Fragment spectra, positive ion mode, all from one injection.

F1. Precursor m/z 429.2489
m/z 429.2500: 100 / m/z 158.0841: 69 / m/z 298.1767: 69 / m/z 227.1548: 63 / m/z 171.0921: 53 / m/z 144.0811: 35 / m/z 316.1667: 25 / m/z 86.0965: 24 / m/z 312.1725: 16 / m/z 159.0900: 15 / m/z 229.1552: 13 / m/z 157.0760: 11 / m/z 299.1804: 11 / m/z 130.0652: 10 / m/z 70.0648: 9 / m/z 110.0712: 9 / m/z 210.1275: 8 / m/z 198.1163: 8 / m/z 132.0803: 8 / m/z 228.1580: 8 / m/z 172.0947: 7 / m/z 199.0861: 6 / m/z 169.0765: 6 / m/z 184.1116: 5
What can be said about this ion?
C23H33N4O4+; most likely C23H32N4O4 as [M+H]+. No structure assigned. Confidence 0.85. Elutes at 6.4 min.
Peaks:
m/z 429.2500 precursor
m/z 312.1725 C20H24O3+•
m/z 298.1767 C14H24N3O4+
m/z 227.1548 C15H19N2+
m/z 210.1275 C15H16N+
m/z 199.0861 C12H11N2O+
m/z 184.1116 C13H14N+
m/z 171.0921 C11H11N2+
m/z 169.0765 C11H9N2+
m/z 158.0841 C10H10N2+•
m/z 157.0760 C10H9N2+
m/z 144.0811 C10H10N+
m/z 132.0803 C9H10N+
m/z 130.0652 C9H8N+
m/z 110.0712 C5H8N3+
m/z 86.0965 C5H12N+
m/z 70.0648 C4H8N+

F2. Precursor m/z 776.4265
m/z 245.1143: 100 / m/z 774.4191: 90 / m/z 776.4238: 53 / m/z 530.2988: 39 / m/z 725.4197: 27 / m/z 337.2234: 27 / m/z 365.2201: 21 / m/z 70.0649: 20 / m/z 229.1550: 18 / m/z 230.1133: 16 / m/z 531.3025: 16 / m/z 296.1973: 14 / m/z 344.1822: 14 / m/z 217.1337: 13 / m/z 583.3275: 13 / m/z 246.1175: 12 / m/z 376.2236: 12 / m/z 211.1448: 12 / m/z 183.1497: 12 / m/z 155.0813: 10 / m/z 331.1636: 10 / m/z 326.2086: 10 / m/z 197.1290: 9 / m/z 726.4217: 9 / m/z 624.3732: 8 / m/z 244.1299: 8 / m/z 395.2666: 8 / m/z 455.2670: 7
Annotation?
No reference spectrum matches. No formula scored well. Low-mass fragments fit 155.0813 C7H11N2O2+, 70.0649 C4H8N+. Elutes at 6.3 min.

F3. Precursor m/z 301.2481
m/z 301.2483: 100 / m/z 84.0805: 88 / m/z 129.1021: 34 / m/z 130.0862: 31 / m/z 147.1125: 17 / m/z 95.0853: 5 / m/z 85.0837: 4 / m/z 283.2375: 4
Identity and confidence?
[M+H]+ of C16H32N2O3; best candidate, uncertain: Lys-C10:0, CCCCCCCCCC(=O)NC(CCCCN)C(=O)O. Confidence 0.66. Elutes at 6.6 min.
Chance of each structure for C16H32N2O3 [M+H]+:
Lys-C10:0, CCCCCCCCCC(=O)NC(CCCCN)C(=O)O, p=66%
something else, p=34%
Peaks:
m/z 301.2483 precursor
m/z 283.2375 C16H31N2O2+ loss of H2O
m/z 147.1125 C6H15N2O2+
m/z 130.0862 C6H12NO2+
m/z 129.1021 C6H13N2O+
m/z 95.0853 C7H11+
m/z 84.0805 C5H10N+

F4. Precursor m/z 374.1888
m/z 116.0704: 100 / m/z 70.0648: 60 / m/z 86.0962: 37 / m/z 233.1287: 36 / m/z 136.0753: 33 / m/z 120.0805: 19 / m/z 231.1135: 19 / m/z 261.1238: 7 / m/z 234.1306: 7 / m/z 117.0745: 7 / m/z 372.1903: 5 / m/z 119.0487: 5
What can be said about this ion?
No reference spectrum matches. Ranked ion formulas (unconfirmed): C21H29NO3P+ (score 0.16, explains 82%). Low-mass fragments fit 136.0753 C8H10NO+, 116.0704 C5H10NO2+, 86.0962 C5H12N+, 70.0648 C4H8N+. Elutes at 6.5 min.

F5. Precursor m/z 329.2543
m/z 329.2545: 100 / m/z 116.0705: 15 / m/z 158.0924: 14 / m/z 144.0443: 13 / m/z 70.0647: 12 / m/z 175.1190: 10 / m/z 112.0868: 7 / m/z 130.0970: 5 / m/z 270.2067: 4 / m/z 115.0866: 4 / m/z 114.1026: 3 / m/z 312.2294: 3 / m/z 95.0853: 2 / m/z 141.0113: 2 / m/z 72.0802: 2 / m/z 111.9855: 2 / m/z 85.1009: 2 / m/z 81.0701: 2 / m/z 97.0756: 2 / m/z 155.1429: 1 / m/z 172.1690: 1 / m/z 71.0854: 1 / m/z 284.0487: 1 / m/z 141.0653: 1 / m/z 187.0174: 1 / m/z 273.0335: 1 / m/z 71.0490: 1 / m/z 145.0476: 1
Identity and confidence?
Tentatively C10:0 N-Acyl Arginine, CCCCCCCCCC(=O)NC(CCCNC(=N)N)C(=O)O or a related isomer (C16H32N4O3, [M+H]+). This structure is predicted, not taken from a compound database. Likely class: Carboxylic acids and derivatives. Confidence 0.50. Elutes at 6.8 min.
Chance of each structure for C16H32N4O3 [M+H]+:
C10:0 N-Acyl Arginine, CCCCCCCCCC(=O)NC(CCCNC(=N)N)C(=O)O (in silico), p=50%
something else, p=50%
Peaks:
m/z 329.2545 precursor
m/z 270.2067 C15H28NO3+ loss of CH5N3
m/z 175.1190 C6H15N4O2+
m/z 172.1690 C10H22NO+
m/z 158.0924 C6H12N3O2+
m/z 155.1429 C10H19O+
m/z 144.0443 C9H6NO+
m/z 141.0653 C6H9N2O2+
m/z 130.0970 C5H12N3O+
m/z 116.0705 C5H10NO2+
m/z 115.0866 C5H11N2O+
m/z 114.1026 C5H12N3+
m/z 112.0868 C5H10N3+
m/z 97.0756 C5H9N2+
m/z 95.0853 C7H11+
m/z 85.1009 C6H13+
m/z 81.0701 C6H9+
m/z 72.0802 C4H10N+
m/z 71.0854 C5H11+
m/z 71.0490 C4H7O+
m/z 70.0647 C4H8N+

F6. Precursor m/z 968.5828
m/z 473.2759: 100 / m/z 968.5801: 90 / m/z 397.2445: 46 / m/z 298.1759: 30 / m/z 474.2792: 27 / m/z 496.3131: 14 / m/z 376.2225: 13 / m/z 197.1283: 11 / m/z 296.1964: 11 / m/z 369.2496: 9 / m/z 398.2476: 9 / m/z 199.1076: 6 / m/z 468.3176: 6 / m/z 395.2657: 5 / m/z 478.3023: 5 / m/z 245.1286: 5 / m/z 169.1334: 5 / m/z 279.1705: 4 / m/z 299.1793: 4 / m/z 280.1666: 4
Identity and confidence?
Tentatively CC(C)CC(NC(=O)C(Cc1ccccc1)NC(=O)C1CCCN1C(=O)C1CCCN1C(=O)C(NC(=O)C(NC(=O)C(NC(=O)C1CCCN1C(=O)C(N)C(C)O)C(C)C)C(C)C)C(C)C)C(=O)O or a related isomer (C49H77N9O11, [M+H]+). Confidence 0.50. Elutes at 6.7 min.
Chance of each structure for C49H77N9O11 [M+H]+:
CC(C)CC(NC(=O)C(Cc1ccccc1)NC(=O)C1CCCN1C(=O)C1CCCN1C(=O)C(NC(=O)C(NC(=O)C(NC(=O)C1CCCN1C(=O)C(N)C(C)O)C(C)C)C(C)C)C(C)C)C(=O)O, p=38%
something else, p=62%
Peaks:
m/z 968.5801 precursor
m/z 296.1964 C15H26N3O3+
m/z 279.1705 C15H23N2O3+
m/z 245.1286 C14H17N2O2+
m/z 199.1076 C9H15N2O3+
m/z 197.1283 C10H17N2O2+
m/z 169.1334 C9H17N2O+

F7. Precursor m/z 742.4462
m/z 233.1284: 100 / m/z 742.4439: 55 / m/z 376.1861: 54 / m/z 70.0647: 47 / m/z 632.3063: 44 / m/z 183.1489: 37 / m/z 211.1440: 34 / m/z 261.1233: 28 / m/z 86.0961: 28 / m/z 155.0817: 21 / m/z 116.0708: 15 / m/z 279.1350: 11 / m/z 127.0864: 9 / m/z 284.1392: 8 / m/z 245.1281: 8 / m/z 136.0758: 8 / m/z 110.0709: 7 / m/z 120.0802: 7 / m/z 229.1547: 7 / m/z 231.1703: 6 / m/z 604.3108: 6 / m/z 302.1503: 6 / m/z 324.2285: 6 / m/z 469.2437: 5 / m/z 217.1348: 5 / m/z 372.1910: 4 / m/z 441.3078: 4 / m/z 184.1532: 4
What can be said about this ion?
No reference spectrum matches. No formula scored well. Low-mass fragments fit 136.0758 C8H10NO+, 127.0864 C6H11N2O+, 116.0708 C5H10NO2+, 110.0709 C5H8N3+, 86.0961 C5H12N+, 70.0647 C4H8N+. Elutes at 6.5 min.

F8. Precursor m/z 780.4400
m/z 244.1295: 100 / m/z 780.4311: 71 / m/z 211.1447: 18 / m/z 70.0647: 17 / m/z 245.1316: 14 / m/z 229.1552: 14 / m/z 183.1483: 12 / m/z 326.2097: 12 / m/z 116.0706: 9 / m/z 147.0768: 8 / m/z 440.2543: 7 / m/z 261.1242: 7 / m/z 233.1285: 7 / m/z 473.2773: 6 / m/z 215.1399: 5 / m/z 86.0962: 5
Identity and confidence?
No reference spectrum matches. No formula scored well. Low-mass fragments fit 116.0706 C5H10NO2+, 86.0962 C5H12N+, 70.0647 C4H8N+. Elutes at 6.5 min.

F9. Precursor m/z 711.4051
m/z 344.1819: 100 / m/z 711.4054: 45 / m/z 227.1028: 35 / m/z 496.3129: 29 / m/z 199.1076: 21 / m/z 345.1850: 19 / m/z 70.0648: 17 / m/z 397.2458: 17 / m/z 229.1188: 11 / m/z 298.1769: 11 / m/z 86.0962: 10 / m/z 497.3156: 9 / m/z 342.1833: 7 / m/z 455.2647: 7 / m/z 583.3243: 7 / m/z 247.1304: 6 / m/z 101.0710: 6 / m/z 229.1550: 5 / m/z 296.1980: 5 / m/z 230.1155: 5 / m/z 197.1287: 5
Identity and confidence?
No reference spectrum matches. Ranked ion formulas (unconfirmed): C36H59N2O12+ (score 0.11, explains 93%). Low-mass fragments fit 101.0710 C4H9N2O+, 86.0962 C5H12N+, 70.0648 C4H8N+. Elutes at 6.7 min.

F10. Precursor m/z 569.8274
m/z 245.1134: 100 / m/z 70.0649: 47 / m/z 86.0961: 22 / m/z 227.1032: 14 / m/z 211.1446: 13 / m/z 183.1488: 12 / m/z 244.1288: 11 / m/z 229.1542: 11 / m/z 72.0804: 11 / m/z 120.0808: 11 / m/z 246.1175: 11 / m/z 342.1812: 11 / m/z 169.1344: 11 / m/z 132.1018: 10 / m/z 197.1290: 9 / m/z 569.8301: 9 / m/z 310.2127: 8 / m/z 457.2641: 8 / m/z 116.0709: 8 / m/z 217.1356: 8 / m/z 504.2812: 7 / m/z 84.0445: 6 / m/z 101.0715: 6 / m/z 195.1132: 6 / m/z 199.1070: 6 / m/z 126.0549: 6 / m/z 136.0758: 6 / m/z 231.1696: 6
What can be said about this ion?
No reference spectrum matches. No formula scored well. Low-mass fragments fit 136.0758 C8H10NO+, 132.1018 C6H14NO2+, 126.0549 C6H8NO2+, 116.0709 C5H10NO2+, 101.0715 C4H9N2O+, 86.0961 C5H12N+, 84.0445 C4H6NO+, 72.0804 C4H10N+, 70.0649 C4H8N+. Elutes at 6.4 min.

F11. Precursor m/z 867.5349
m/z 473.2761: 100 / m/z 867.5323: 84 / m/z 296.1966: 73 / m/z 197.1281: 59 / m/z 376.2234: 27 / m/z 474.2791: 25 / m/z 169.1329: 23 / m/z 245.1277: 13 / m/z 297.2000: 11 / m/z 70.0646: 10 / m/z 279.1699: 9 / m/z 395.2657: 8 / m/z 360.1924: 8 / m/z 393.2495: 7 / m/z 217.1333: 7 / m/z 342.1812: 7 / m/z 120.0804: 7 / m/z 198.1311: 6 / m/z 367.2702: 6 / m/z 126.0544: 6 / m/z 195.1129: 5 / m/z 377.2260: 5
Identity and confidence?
Best ion formula, uncertain: C45H71N8O9+. Confidence 0.66. Elutes at 6.7 min.
Peaks:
m/z 867.5323 precursor
m/z 367.2702 C19H35N4O3+
m/z 342.1812 C19H24N3O3+
m/z 296.1966 C15H26N3O3+
m/z 279.1699 C15H23N2O3+
m/z 245.1277 C14H17N2O2+
m/z 217.1333 C13H17N2O+
m/z 197.1281 C10H17N2O2+
m/z 195.1129 C10H15N2O2+
m/z 169.1329 C9H17N2O+
m/z 126.0544 C6H8NO2+
m/z 70.0646 C4H8N+

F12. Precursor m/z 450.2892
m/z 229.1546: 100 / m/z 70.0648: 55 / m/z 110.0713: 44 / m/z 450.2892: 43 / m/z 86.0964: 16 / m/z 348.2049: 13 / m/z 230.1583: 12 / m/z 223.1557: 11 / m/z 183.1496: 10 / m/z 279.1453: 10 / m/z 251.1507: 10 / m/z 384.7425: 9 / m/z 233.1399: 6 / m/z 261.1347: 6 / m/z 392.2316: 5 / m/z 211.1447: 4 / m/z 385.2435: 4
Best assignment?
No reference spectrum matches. No formula scored well. Low-mass fragments fit 86.0964 C5H12N+, 70.0648 C4H8N+. Elutes at 6.3 min.

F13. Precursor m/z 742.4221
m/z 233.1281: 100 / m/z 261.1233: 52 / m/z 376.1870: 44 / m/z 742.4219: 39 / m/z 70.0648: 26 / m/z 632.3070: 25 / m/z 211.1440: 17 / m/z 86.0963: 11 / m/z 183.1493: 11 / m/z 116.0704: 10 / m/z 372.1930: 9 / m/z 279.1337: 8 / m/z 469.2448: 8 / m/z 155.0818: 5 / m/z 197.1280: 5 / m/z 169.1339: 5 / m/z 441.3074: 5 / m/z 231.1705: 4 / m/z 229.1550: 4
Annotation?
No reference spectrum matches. No formula scored well. Low-mass fragments fit 116.0704 C5H10NO2+, 86.0963 C5H12N+, 70.0648 C4H8N+. Elutes at 6.5 min.

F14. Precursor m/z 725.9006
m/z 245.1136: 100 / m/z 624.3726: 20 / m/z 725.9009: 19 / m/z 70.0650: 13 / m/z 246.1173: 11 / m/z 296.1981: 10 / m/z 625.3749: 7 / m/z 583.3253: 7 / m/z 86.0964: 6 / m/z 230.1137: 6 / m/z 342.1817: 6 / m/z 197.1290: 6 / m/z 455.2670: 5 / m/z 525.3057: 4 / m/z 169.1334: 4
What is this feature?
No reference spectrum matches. No formula scored well. Low-mass fragments fit 86.0964 C5H12N+, 70.0650 C4H8N+. Elutes at 6.3 min.

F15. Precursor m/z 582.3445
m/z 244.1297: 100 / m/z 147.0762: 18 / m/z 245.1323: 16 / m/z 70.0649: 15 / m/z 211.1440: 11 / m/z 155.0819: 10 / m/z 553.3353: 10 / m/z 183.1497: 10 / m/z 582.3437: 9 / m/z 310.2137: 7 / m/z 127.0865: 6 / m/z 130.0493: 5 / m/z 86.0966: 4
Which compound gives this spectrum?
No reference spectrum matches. No formula scored well. Low-mass fragments fit 147.0762 C5H11N2O3+, 127.0865 C6H11N2O+, 70.0649 C4H8N+. Elutes at 6.7 min.

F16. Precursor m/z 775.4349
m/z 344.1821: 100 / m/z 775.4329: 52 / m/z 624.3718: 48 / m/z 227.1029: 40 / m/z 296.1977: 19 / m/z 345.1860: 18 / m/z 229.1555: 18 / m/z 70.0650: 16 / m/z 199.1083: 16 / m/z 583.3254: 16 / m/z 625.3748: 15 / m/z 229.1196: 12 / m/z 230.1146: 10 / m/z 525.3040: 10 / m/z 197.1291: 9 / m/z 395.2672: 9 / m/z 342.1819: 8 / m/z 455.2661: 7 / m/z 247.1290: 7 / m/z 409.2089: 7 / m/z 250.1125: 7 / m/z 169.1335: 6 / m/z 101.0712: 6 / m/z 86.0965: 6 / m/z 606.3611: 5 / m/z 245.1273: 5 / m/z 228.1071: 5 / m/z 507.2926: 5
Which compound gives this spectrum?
Best ion formula, uncertain: C40H60N6NaO8+. This ion alone may not settle the call. Confidence 0.56. Elutes at 6.7 min.
Peaks:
m/z 775.4329 precursor
m/z 250.1125 C5H17N5NaO5+
m/z 245.1273 C14H17N2O2+
m/z 230.1146 C12H17NNaO2+
m/z 169.1335 C9H17N2O+
m/z 101.0712 C4H9N2O+
m/z 86.0965 C5H12N+
m/z 70.0650 C4H8N+

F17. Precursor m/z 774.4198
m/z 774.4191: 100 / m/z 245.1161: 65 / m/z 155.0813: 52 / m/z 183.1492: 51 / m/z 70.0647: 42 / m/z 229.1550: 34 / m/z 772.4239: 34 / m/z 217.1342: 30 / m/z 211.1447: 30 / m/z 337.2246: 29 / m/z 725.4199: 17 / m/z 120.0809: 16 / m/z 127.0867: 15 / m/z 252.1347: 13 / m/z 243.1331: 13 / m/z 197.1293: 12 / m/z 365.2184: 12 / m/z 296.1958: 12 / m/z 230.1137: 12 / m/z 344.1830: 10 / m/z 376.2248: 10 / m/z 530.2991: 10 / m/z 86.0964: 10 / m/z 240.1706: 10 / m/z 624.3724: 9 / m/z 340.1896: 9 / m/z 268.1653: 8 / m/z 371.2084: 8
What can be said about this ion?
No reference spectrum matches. No formula scored well. Low-mass fragments fit 155.0813 C7H11N2O2+, 127.0867 C6H11N2O+, 86.0964 C5H12N+, 70.0647 C4H8N+. Elutes at 6.3 min.

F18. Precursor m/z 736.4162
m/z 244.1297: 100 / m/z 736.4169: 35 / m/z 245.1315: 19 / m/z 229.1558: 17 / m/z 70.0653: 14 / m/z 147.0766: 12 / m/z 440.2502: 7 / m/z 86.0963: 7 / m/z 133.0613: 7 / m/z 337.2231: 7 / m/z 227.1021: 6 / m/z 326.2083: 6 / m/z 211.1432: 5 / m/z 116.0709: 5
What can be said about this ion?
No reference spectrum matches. No formula scored well. Low-mass fragments fit 116.0709 C5H10NO2+, 86.0963 C5H12N+, 70.0653 C4H8N+. Elutes at 6.5 min.

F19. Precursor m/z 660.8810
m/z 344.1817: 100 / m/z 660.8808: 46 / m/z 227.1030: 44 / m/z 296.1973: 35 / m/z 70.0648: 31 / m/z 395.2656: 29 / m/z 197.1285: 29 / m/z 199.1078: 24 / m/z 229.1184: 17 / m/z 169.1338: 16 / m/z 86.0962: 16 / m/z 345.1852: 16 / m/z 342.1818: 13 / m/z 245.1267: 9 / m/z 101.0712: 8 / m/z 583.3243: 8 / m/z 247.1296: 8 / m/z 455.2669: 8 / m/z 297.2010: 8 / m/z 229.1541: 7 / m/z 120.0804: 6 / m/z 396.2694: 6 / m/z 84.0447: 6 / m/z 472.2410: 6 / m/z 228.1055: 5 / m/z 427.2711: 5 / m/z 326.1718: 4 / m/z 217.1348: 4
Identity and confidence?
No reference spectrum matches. No formula scored well. Low-mass fragments fit 169.1338 C9H17N2O+, 101.0712 C4H9N2O+, 86.0962 C5H12N+, 84.0447 C4H6NO+, 70.0648 C4H8N+. Elutes at 6.7 min.

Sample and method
Source: Burkholderia
Instrument: impact
Preparation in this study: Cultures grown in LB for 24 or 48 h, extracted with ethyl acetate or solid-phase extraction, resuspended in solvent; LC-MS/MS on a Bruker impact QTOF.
Sample metadata: strain: Burkholderia cenocepacia K56-2; time: 48 h; medium: LB; extract: solid-phase extraction
Dataset: Burkholderia trimethoprim LB
MassIVE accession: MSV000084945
